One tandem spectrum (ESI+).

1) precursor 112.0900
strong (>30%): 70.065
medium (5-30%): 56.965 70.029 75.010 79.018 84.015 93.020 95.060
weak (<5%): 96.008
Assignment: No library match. Formula: undetermined. Retention time: 0.3 min.

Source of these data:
Source given for the study: environmental samples
Mass spectrometer: Q Exactive
Preparation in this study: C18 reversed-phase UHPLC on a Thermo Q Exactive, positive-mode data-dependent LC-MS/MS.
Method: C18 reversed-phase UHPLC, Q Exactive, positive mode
Dataset: EMP 500 Metabolomics
